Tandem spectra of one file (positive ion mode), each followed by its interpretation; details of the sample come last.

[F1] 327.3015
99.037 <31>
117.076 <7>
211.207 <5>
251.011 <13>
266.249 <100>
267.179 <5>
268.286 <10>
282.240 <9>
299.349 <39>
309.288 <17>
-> Tentative composition C19H39N2O2+. Retention time: 7.1 min.

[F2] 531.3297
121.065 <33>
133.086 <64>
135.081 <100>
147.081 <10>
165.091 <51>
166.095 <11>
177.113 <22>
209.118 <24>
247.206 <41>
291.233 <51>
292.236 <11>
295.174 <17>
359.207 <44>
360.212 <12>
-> Small ions: 135.081 C9H11O+, 133.086 C6H13O3+, 121.065 C8H9O+. Often a marker: 133.086 (polyethylene glycol unit); isomers are possible. No formula scored well. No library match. Retention time: 7.1 min.

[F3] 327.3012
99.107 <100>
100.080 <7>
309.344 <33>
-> Tentative composition C19H39N2O2+. Some main peaks are unassigned, so the spectrum may be mixed. Retention time: 7.2 min.

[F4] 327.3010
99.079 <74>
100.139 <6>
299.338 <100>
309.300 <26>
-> Ion formula C19H39N2O2+; adduct and structure open. A better scan would help confirm this. Some main peaks are unassigned, so the spectrum may be mixed. Retention time: 7.4 min.

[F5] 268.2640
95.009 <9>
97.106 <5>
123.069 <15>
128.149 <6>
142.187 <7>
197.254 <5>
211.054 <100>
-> Tentative composition C17H34NO+. A better scan would help confirm this. Some main peaks are unassigned, so the spectrum may be mixed. Retention time: 7.4 min.

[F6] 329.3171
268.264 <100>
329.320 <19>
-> Tentative composition C19H41N2O2+. Retention time: 7.7 min.
Annotated peaks: 329.320 C19H41N2O2+ (precursor) | 268.264 C17H34NO+
Structure candidates for C19H40N2O2 [M+H]+, most likely first: N,N-dimethyl-3-(tetradecanoylamino)propan-1-amine oxide, CCCCCCCCCCCCCC(=O)NCCC[N+](C)(C)[O-]: 22% | other: 78%

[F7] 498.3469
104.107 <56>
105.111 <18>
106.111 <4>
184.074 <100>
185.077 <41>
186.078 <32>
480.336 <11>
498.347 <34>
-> Tentative composition C24H51NO7P+. What was isolated is the M+2 isotope of that ion. Retention time: 7.7 min.

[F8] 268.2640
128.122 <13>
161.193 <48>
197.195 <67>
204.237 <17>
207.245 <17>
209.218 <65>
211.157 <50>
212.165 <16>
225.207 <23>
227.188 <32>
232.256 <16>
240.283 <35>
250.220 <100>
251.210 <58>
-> Tentative composition C17H34NO+. A better scan would help confirm this. Some main peaks are unassigned, so the spectrum may be mixed. Retention time: 7.8 min.

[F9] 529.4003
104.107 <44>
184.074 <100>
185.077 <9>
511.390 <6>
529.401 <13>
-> Ranked ion formulas (unconfirmed): C32H53N2O4+, score 0.84; C25H58N2O7P+, score 0.13. If C32H53N2O4+: fragment formulas: 511.390 C32H51N2O3+, 104.107 C5H14NO+. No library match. Retention time: 8.0 min.

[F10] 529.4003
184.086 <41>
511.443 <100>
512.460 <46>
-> Tentative composition C32H53N2O4+. A better scan would help confirm this. Some main peaks are unassigned, so the spectrum may be mixed. Retention time: 8.0 min.

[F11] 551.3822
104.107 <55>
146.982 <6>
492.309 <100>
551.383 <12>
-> Precursor loses C3H9N to 492.309. Small ions: 104.107 C5H14NO+. Often a marker: 104.107 (choline); isomers are possible. No formula scored well. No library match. Retention time: 8.0 min.

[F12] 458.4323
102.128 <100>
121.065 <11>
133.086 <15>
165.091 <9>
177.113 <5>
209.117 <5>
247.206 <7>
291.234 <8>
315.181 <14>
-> Small ions: 133.086 C6H13O3+, 121.065 C8H9O+, 102.128 C6H16N+. Often a marker: 133.086 (polyethylene glycol unit); isomers are possible. Ranked ion formulas (unconfirmed): C26H56N3O3+, score 0.20. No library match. Retention time: 8.0 min.

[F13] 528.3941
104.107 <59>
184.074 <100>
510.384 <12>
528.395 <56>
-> Precursor loses H2O to 510.384. Small ions: 104.107 C5H14NO+. Often a marker: 104.107 (choline); isomers are possible. No formula scored well. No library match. Retention time: 8.0 min.

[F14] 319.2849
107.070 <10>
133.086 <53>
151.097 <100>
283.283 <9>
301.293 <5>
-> Likely formula C18H38O4 ([M+H]+, ion C18H39O4+). Likely class: Organooxygen compounds. Retention time: 8.0 min.
Annotated peaks: 151.097 C6H15O4+ | 107.070 C4H11O3+
Structure candidates for C18H38O4 [M+H]+, most likely first: Triethylene Glycol Monododecyl Ether, CCCCCCCCCCCCOCCOCCOCCO: 30% | other: 70%

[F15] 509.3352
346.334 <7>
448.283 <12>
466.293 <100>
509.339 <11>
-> Ranked ion formulas (unconfirmed): C24H50N2O7P+, score 0.22. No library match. Retention time: 8.1 min.

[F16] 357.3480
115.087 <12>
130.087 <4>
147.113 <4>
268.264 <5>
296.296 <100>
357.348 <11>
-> Likely formula C21H44N2O2 ([M+H]+, ion C21H45N2O2+). Retention time: 8.1 min.
Annotated peaks: 357.348 C21H45N2O2+ (precursor) | 296.296 C19H38NO+ | 268.264 C17H34NO+ | 147.113 C6H15N2O2+ | 130.087 C6H12NO2+ | 115.087 C5H11N2O+
Structure candidates for C21H44N2O2 [M+H]+, most likely first: 3-(hexadecanoylamino)-N,N-dimethylpropan-1-amine oxide, CCCCCCCCCCCCCCCC(=O)NCCC[N+](C)(C)[O-]: 15% | N-[3-(2-hydroxyethylamino)propyl]hexadecanamide, CCCCCCCCCCCCCCCC(=O)NCCCNCCO: 7% | other: 78%

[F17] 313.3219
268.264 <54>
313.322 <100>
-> Likely formula C19H40N2O ([M+H]+, ion C19H41N2O+). Retention time: 8.2 min.
Annotated peaks: 313.322 C19H41N2O+ (precursor) | 268.264 C17H34NO+
Structure candidates for C19H40N2O [M+H]+, most likely first: N-[3-(dimethylamino)propyl]tetradecanamide, CCCCCCCCCCCCCC(=O)NCCCN(C)C: 43% | N-[3-(dimethylamino)propyl]-2-hexyloctanamide, CCCCCCC(CCCCCC)C(=O)NCCCN(C)C: 6% | N-[2-(dimethylamino)ethyl]-N-methyltetradecanamide, CCCCCCCCCCCCCC(=O)N(C)CCN(C)C: 4% | N-[2-(dimethylamino)ethyl]pentadecanamide, CCCCCCCCCCCCCCC(=O)NCCN(C)C: 4% | other: 43%

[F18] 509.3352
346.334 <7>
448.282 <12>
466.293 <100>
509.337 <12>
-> Ranked ion formulas (unconfirmed): C24H50N2O7P+, score 0.34; C29H46N2NaO4+, score 0.12. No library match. Retention time: 8.2 min.

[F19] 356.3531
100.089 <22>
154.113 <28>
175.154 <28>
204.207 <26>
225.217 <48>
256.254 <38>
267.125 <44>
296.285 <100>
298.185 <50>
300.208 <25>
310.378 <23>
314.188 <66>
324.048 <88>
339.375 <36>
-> Tentative composition C22H46NO2+. Some main peaks are unassigned, so the spectrum may be mixed. Retention time: 8.4 min.

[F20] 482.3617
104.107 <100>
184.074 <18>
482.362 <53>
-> Probably LPC O-16:0, C24H52NO6P, as [M+H]+. Retention time: 8.4 min.
Annotated peaks: 482.362 C24H53NO6P+ (precursor) | 184.074 C5H15NO4P+ | 104.107 C5H14NO+

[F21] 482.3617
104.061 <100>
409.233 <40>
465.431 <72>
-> Ion formula C24H53NO6P+; adduct and structure open. A better scan would help confirm this. Some main peaks are unassigned, so the spectrum may be mixed. Retention time: 8.4 min.

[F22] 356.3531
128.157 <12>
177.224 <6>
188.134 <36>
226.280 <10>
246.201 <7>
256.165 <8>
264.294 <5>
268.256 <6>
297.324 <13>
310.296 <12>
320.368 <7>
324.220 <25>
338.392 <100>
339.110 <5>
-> Tentative composition C22H46NO2+. Some main peaks are unassigned, so the spectrum may be mixed. Retention time: 8.5 min.

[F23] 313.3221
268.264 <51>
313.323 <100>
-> Tentative composition C19H41N2O+. A better scan would help confirm this. Retention time: 8.5 min.
Annotated peaks: 313.323 C19H41N2O+ (precursor) | 268.264 C17H34NO+
Structure candidates for C19H40N2O [M+H]+, most likely first: N-[2-(dimethylamino)ethyl]pentadecanamide, CCCCCCCCCCCCCCC(=O)NCCN(C)C: 13% | N-[3-(dimethylamino)propyl]tetradecanamide, CCCCCCCCCCCCCC(=O)NCCCN(C)C: 4% | other: 83%

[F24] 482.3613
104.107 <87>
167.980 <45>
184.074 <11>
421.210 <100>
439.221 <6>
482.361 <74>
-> Ion formula C24H53NO6P+; adduct and structure open. A better scan would help confirm this. Retention time: 8.6 min.

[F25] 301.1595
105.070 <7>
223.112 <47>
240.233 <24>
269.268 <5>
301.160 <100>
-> Tentative composition C22H21O+. Retention time: 8.6 min.
Annotated peaks: 301.160 C22H21O+ (precursor) | 223.112 C16H15O+ | 105.070 C8H9+

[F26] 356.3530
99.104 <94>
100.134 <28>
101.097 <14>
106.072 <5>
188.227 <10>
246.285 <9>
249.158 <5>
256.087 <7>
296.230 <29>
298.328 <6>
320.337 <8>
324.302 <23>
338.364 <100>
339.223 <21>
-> Tentative composition C22H46NO2+. Some main peaks are unassigned, so the spectrum may be mixed. Retention time: 8.7 min.

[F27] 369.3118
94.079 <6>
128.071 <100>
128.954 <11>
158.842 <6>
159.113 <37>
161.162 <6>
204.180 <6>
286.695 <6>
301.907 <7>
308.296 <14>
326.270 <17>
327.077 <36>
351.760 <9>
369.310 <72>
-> Small ions: 159.113 C7H15N2O2+, 128.071 C6H10NO2+. No formula scored well. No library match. Retention time: 8.7 min.

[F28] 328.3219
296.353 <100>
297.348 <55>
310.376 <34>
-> Tentative composition C20H42NO2+. A better scan would help confirm this. Some main peaks are unassigned, so the spectrum may be mixed. Retention time: 8.8 min.

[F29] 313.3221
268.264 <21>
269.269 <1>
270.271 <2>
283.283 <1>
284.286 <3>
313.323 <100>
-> Likely formula C19H40N2O ([M+H]+, ion C19H41N2O+). Retention time: 8.8 min.
Annotated peaks: 313.323 C19H41N2O+ (precursor) | 268.264 C17H34NO+
Structure candidates for C19H40N2O [M+H]+, most likely first: N-[3-(dimethylamino)propyl]tetradecanamide, CCCCCCCCCCCCCC(=O)NCCCN(C)C: 43% | N-[2-(dimethylamino)ethyl]pentadecanamide, CCCCCCCCCCCCCCC(=O)NCCN(C)C: 13% | N-[2-(dimethylamino)ethyl]-N-methyltetradecanamide, CCCCCCCCCCCCCC(=O)N(C)CCN(C)C: 5% | other: 39%

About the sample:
Source: Homo sapiens
MS platform: LTQ Orbitrap Velos
Time: 48 h
Material: cells
Strain: HEK293T
Title: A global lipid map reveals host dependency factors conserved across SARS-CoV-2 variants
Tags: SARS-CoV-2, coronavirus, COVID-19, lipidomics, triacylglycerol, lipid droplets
